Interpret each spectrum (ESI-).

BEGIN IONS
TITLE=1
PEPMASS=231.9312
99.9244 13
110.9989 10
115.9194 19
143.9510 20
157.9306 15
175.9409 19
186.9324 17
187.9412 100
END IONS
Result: Reads as inorganic or metal-containing ion. RT = 562 s CE 21.5.

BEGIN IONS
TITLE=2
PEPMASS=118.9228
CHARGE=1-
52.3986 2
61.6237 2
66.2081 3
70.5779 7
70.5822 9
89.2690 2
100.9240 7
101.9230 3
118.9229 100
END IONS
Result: Reads as inorganic or metal-containing ion. A better scan would help confirm this. The spectrum may be mixed. RT = 562 s CE 21.5.

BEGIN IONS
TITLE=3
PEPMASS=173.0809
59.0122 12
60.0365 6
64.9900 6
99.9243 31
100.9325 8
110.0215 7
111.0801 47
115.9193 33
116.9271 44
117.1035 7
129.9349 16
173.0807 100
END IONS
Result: Reads as inorganic or metal-containing ion. RT = 563 s CE 21.5.

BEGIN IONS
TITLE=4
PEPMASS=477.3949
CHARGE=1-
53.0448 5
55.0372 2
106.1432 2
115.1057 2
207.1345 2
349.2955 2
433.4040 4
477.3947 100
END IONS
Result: Best ion formula, uncertain: C30H53O4-. A better scan would help confirm this. RT = 563 s CE 21.5.

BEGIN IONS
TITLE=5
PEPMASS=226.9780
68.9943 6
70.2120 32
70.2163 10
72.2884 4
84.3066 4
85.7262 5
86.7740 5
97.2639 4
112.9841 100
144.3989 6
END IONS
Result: Reads as inorganic or metal-containing ion. A better scan would help confirm this. RT = 563 s CE 21.5.

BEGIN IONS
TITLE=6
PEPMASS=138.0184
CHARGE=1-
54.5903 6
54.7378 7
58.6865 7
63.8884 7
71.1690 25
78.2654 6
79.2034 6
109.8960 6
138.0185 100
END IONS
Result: Reads as inorganic or metal-containing ion. A better scan would help confirm this. RT = 563 s CE 21.5.

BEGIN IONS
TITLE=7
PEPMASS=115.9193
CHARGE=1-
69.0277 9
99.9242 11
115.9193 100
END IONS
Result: Reads as inorganic or metal-containing ion. A better scan would help confirm this. RT = 565 s CE 21.5.

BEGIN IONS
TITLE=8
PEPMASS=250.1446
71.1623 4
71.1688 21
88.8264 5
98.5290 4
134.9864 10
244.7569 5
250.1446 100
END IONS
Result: Reads as inorganic or metal-containing ion. A better scan would help confirm this. RT = 570 s CE 21.5.

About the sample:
Organism: Solanum lycopersicum
Mass spectrometer: Thermo Q Exactive Plus Orbitrap
Study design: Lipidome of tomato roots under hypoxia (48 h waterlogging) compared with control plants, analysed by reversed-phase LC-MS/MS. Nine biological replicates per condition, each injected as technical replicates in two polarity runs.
Sample: material: roots; method: C30 reversed phase, negative mode; treatment: control (no waterlogging); strain: Moneymaker; extract: isopropanol/chloroform/methanol lipid extraction
Project: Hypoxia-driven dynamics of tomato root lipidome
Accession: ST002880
